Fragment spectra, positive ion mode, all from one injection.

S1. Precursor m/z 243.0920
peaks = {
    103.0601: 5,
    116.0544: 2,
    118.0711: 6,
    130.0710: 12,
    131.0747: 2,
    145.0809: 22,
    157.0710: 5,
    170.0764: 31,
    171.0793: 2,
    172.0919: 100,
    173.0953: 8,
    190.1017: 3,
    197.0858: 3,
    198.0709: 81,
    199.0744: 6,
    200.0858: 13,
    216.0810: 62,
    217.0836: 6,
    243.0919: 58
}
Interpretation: Tentative composition C17H11N2+. May be an in-source fragment. Much of the strong signal is not assigned to this ion. Retention 230 s.

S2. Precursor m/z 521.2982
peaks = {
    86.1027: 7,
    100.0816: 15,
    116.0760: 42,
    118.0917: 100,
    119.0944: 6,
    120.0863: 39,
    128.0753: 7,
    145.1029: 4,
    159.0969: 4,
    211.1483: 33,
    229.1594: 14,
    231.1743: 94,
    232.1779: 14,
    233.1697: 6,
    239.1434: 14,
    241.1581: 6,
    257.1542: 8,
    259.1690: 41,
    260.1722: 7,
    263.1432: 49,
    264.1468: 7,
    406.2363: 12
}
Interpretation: Tentative composition C26H41N4O7+. Retention 223 s.
Assigned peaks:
  406.2363 C21H32N3O5+
  257.1542 C17H21O2+
  239.1434 C17H19O+
  229.1594 C16H21O+
  211.1483 C16H19+

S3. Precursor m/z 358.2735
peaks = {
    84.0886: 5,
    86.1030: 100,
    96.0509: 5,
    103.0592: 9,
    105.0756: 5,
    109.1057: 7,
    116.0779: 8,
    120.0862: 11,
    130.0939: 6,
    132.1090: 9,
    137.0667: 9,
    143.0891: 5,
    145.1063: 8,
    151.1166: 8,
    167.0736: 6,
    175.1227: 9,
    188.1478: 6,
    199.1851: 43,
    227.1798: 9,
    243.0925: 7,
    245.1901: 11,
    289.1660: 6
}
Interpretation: Tentative composition C18H36N3O4+. A better scan would help confirm this. Much of the strong signal is not assigned to this ion. Retention 229 s.

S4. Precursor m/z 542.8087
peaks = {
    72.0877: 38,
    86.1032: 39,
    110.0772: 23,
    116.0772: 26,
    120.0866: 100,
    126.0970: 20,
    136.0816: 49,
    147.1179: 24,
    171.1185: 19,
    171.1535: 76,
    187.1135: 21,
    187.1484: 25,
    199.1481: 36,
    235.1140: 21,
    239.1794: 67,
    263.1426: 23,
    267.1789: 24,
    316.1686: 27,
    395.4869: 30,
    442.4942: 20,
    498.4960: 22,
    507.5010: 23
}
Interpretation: Low-mass fragments fit 171.1185 C13H15+, 147.1179 C11H15+. Retention 232 s.

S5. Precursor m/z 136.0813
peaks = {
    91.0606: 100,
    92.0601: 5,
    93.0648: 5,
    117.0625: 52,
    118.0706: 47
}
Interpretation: Neutral losses: H2O to 118.0706, CH3NO to 91.0606. Retention 231 s.

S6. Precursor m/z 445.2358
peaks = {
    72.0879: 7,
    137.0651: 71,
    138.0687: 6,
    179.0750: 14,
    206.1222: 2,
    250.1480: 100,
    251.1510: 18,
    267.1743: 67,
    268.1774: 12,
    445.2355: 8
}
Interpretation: [M+H]+ of C24H32N2O6; best candidate, uncertain: JBIR-94, COc1cc(CCC(=O)NCCCCNC(=O)CCc2ccc(O)c(OC)c2)ccc1O. Likely class: Phenols. Retention 240 s.
Ranked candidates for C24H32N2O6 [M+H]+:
  JBIR-94, COc1cc(CCC(=O)NCCCCNC(=O)CCc2ccc(O)c(OC)c2)ccc1O (0.67)
  other (0.33)

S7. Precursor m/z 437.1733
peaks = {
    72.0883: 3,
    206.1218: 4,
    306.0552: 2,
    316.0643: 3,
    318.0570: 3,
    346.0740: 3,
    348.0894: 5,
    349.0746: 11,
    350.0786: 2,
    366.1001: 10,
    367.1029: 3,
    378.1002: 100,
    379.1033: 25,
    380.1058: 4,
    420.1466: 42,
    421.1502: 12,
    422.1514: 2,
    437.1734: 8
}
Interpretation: Neutral losses: NH3 to 420.1466, C3H9N to 378.1002. Tentative formulas, best first: C16H29N4O8S+ 0.18. Retention 242 s.

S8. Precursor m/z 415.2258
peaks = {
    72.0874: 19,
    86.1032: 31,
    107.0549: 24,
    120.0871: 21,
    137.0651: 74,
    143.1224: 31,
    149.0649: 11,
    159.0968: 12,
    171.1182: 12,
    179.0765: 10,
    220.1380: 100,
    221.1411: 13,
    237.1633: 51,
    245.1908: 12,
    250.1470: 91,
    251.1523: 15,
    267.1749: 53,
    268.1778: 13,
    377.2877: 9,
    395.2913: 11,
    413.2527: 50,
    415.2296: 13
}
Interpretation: Likely formula C23H30N2O5 ([M+H]+, ion C23H31N2O5+). Much of the strong signal is not assigned to this ion. Retention 237 s.

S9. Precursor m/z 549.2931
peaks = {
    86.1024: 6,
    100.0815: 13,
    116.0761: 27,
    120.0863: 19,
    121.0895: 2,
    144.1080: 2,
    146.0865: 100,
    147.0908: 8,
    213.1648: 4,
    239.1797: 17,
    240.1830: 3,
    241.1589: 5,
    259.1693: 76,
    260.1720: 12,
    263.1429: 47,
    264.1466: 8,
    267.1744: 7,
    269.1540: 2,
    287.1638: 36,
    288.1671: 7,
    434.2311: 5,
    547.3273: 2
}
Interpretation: Tentative composition C27H41N4O8+. Retention 230 s.
Assigned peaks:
  434.2311 C22H32N3O6+
  239.1797 C18H23+

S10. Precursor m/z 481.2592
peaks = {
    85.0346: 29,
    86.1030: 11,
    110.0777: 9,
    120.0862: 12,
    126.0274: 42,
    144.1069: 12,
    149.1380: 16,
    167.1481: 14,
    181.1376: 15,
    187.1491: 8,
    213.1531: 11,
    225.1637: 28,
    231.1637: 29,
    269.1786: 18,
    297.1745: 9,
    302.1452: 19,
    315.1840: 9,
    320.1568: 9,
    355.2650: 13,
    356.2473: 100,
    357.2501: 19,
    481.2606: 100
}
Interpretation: Likely formula C21H40N2O8S ([M+H]+, ion C21H41N2O8S+). A better scan would help confirm this. Retention 233 s.
Assigned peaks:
  481.2606 precursor
  356.2473 C19H34NO5+
  320.1568 C14H26NO5S+
  315.1840 C16H27O6+
  302.1452 C14H24NO4S+
  297.1745 C13H29O5S+
  225.1637 C17H21+
  187.1491 C14H19+
  120.0862 C5H14NS+
Ranked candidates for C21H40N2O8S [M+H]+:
  C[N+](C)(C)CC(CC(=O)[O-])OC(=O)CCCCCCCCCCC(=O)NCCS(=O)(=O)O (in silico) (0.18)
  other (0.82)

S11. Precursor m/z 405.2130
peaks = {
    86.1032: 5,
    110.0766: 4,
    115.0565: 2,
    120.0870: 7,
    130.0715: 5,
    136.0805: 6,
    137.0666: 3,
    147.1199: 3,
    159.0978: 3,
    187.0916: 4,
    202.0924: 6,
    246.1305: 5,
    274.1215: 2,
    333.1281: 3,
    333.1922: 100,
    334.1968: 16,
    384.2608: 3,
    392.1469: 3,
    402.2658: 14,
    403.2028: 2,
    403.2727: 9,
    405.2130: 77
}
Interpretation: Likely formula C17H34O9 ([M+Na]+, ion C17H34NaO9+). Retention 227 s.
Ranked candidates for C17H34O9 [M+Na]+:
  CCOCCOCCOCCOCCOCCOCCOCCC(=O)O (0.24)
  other (0.76)

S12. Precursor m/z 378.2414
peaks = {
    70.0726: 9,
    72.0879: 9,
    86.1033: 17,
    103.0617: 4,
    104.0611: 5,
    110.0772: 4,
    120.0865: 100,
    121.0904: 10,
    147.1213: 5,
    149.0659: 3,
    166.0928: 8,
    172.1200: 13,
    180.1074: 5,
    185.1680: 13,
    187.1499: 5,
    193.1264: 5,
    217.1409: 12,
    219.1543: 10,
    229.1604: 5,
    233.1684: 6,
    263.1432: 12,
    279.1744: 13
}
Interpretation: Ion formula C20H32N3O4+; adduct and structure open. A better scan would help confirm this. Much of the strong signal is not assigned to this ion. Retention 226 s.

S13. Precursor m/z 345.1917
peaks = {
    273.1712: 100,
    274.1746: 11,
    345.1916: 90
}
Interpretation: Likely formula C15H30O7 ([M+Na]+, ion C15H30NaO7+). A better scan would help confirm this. Retention 243 s.
Ranked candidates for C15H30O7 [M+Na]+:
  CCCCOCCOCCOCCOCCOCCC(=O)O (0.39)
  other (0.61)

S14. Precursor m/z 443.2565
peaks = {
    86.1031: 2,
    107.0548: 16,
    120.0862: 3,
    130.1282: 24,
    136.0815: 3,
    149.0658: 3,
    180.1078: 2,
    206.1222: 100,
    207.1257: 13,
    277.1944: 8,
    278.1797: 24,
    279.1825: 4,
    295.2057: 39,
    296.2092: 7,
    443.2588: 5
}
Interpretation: Tentative composition C25H35N2O5+. A better scan would help confirm this. Much of the strong signal is not assigned to this ion. Retention 237 s.

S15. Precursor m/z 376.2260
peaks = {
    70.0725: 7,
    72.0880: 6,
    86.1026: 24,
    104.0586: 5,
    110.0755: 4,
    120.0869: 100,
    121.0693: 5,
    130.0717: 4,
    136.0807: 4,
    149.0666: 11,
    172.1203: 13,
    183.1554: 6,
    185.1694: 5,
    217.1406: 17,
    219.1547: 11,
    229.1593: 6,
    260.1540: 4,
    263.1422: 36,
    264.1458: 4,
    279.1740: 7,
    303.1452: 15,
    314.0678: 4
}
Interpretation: Tentative composition C20H30N3O4+. A better scan would help confirm this. Much of the strong signal is not assigned to this ion. Retention 225 s.

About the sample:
Sample origin: Mus musculus
Instrument: impact
Run details: extract: 50% methanol; material: feces; method: LC-MS C18 positive ESI, maXis Impact; latitude and longitude as deposited: 32.84 N, 117.26 W; health: healthy; time: day 17 post-infection; treatment: uninfected control; infection phase: post
